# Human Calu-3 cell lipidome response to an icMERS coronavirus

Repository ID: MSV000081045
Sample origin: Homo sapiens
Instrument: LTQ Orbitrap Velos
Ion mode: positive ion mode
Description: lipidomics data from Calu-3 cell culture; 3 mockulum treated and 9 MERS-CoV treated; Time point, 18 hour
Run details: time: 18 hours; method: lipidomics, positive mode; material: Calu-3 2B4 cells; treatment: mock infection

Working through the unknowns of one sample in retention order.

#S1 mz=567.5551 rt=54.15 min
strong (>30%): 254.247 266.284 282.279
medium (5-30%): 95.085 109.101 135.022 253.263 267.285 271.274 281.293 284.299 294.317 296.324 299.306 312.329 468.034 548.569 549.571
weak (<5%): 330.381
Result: Likely inorganic or metal-containing ion. A better scan would help confirm this. Confidence 0.78.

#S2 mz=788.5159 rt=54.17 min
strong (>30%): 164.008 [C2H8NNaO4P+] 184.073 647.500 [C41H68NaO4+ (loss of C2H8NO4P)]
medium (5-30%): 120.966 185.077 186.078 339.289 [C21H39O3+] 603.534 625.518 745.478 [C41H71NaO8P+ (loss of C2H5N)] 788.520 [precursor]
weak (<5%): 187.081 441.238 463.222 665.511 729.482
Result: Ion formula probably C43H76NNaO8P+. Likely class: Glycerophospholipids. Confidence 0.84.

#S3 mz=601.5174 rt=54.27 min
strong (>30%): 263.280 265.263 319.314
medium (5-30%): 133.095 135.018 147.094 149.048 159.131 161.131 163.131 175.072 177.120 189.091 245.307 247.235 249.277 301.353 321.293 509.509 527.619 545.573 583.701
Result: Ion formula probably C39H69O4+. Much of the strong signal is not assigned to this ion.

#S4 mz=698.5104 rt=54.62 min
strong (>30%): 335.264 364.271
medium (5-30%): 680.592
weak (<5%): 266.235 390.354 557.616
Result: Ion formula probably C39H73NO7P+.

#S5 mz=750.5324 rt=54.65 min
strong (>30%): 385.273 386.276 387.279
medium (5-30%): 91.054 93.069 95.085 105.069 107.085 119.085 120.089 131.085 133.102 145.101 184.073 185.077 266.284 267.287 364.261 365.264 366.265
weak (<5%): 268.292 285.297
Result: Low-mass fragments fit 145.101 C11H13+, 133.102 C10H13+, 131.085 C10H11+, 119.085 C9H11+, 107.085 C8H11+, 105.069 C8H9+, 95.085 C7H11+, 93.069 C7H9+, 91.054 C7H7+.

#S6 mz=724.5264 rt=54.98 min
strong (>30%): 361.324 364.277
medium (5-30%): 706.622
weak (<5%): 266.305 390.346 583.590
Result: Ion formula probably C41H75NO7P+. Likely class: Glycerophospholipids. A better scan would help confirm this. Confidence 0.81.

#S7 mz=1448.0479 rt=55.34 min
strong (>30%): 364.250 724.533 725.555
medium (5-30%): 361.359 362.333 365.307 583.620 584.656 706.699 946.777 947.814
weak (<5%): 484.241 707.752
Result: Composition C82H149N2O14P2+; not identified further. Another ion of the same compound would help confirm this. Much of the strong signal is not assigned to this ion.

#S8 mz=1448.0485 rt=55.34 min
strong (>30%): 361.273 [C23H37O3+]
medium (5-30%): 91.054 [C7H7+] 96.104 105.070 [C8H9+] 117.069 [C9H9+] 119.086 [C9H11+] 121.101 [C9H13+] 133.101 [C10H13+] 184.072 [C9H12O4+•] 203.179 [C15H23+] 210.818 235.915 [C4NO7P2+] 266.283 [C18H36N+] 269.227 274.294 279.267 [C19H35O+] 364.260 [C18H39NO4P+] 465.105 661.837 686.365 1081.380 1421.588
Result: Tentatively the lipid PE O-36:5 (C41H74NO7P, [2M+H]+). Another ion of the same compound would help confirm this. Confidence 0.52.

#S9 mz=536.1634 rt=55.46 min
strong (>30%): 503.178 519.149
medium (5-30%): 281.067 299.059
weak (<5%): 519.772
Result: Likely siloxane background ion. A better scan would help confirm this. Confidence 0.93.

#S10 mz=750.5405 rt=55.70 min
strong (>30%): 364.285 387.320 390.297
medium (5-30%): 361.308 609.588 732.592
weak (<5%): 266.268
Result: Composition C43H77NO7P+; not identified further. A better scan would help confirm this.

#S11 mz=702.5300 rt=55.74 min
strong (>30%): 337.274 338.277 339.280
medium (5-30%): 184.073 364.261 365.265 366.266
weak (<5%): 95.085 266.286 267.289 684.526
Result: Ion formula probably C39H75NO7P+. The selected precursor is its M+2 isotope peak. Confidence 0.70.

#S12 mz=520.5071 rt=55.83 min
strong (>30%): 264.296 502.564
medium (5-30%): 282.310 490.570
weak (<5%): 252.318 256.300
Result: Composition C34H66NO2+; not identified further. A better scan would help confirm this. Much of the strong signal is not assigned to this ion.

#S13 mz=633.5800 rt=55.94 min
strong (>30%): 95.085 [C7H11+] 109.101 [C8H13+] 633.581 [precursor]
medium (5-30%): 93.070 [C7H9+] 97.101 [C7H13+] 107.085 [C8H11+] 111.117 [C8H15+] 121.101 [C9H13+] 123.117 [C9H15+] 135.117 [C10H15+] 137.132 [C10H17+] 139.112 [C9H15O+] 149.132 [C11H17+] 163.148 [C12H19+] 267.267 [C18H35O+] 275.273 [C20H35+] 293.283 [C20H37O+]
weak (<5%): 99.080 [C6H11O+] 125.096 [C8H13O+] 151.148 [C11H19+] 179.179 [C13H23+] 193.194 [C14H25+]
Result: Ion formula probably C41H77O4+. Confidence 0.81.

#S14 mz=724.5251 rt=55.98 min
strong (>30%): 361.316 364.298 [C19H43NO3P+]
medium (5-30%): 706.632
weak (<5%): 266.288 583.576
Result: Composition C41H75NO7P+; not identified further. Likely class: Glycerophospholipids. A better scan would help confirm this. Confidence 0.98.

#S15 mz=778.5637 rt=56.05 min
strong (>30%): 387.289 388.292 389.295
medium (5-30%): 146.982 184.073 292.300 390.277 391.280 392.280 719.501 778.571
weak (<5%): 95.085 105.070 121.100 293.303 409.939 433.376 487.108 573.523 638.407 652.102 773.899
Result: Ion formula probably C45H79NO7P+. The selected precursor is its M+2 isotope peak. Confidence 0.83.

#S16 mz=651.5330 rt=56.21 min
strong (>30%): 341.340 [C22H45O2+]
medium (5-30%): 143.009 145.013 155.085 [C12H11+] 157.072 159.023 169.032 171.076 173.066 181.061 183.072 184.999 197.047 199.080 201.087 209.112 211.122 213.113 223.126 239.203 267.309 367.305
Result: Likely formula C43H72O5 ([M+H-H2O]+, ion C43H71O4+). Likely class: Glycerolipids. A better scan would help confirm this. Confidence 0.88.

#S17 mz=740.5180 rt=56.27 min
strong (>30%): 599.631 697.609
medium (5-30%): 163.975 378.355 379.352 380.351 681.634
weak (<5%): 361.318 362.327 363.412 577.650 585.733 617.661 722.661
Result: Composition C39H76NNaO8P+; not identified further. A better scan would help confirm this. Much of the strong signal is not assigned to this ion.

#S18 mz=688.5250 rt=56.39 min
strong (>30%): 364.251
medium (5-30%): 325.278 339.267 [C24H35O+] 350.228 378.257 670.568
Result: Composition C38H75NO7P+; not identified further. Likely class: Glycerophospholipids. A better scan would help confirm this. Confidence 0.98.

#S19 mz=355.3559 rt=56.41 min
strong (>30%): 103.075 [C5H11O2+] 355.356 [precursor]
medium (5-30%): 95.085 [C7H11+] 97.065 [C6H9O+] 97.101 [C7H13+] 109.101 [C8H13+] 111.080 [C7H11O+] 117.091 [C6H13O2+] 121.101 [C9H13+] 125.096 [C8H13O+] 135.117 [C10H15+] 139.112 [C9H15O+] 149.132 [C11H17+] 153.127 [C10H17O+] 163.148 [C12H19+ (loss of C11H28O2)] 173.154 [C10H21O2+ (loss of C13H26)] 187.169 [C11H23O2+ (loss of C12H24)] 201.184 [C12H25O2+ (loss of C11H22)] 215.200 [C13H27O2+ (loss of C10H20)] 229.216 [C14H29O2+ (loss of C9H18)] 243.232 [C15H31O2+ (loss of C8H16)] 271.263 [C17H35O2+ (loss of C6H12)]
Result: Tentatively Methyl behenate, CCCCCCCCCCCCCCCCCCCCCC(=O)OC or a related isomer (C23H46O2, [M+H]+). Likely class: Fatty Acyls. Confidence 0.52.
Chance of each structure for C23H46O2 [M+H]+: Methyl behenate, CCCCCCCCCCCCCCCCCCCCCC(=O)OC, p=0.41; something else, p=0.59

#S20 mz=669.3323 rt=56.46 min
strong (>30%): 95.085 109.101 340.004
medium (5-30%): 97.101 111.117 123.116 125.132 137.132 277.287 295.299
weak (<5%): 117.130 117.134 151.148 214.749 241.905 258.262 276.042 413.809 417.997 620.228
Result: Low-mass fragments fit 137.132 C10H17+, 125.132 C9H17+, 123.116 C9H15+, 111.117 C8H15+, 109.101 C8H13+, 97.101 C7H13+, 95.085 C7H11+.

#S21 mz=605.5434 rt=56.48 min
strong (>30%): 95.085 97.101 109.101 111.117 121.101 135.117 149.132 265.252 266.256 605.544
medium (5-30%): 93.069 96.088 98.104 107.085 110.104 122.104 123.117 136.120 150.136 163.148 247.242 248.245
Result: Low-mass fragments fit 163.148 C12H19+, 149.132 C11H17+, 135.117 C10H15+, 123.117 C9H15+, 121.101 C9H13+, 111.117 C8H15+, 109.101 C8H13+, 107.085 C8H11+, 97.101 C7H13+, 95.085 C7H11+, 93.069 C7H9+.

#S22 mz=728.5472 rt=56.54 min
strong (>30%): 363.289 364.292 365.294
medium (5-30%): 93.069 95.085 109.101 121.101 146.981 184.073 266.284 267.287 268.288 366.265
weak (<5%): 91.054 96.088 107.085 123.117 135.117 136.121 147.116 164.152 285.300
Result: Low-mass fragments fit 121.101 C9H13+, 109.101 C8H13+, 95.085 C7H11+, 93.069 C7H9+.
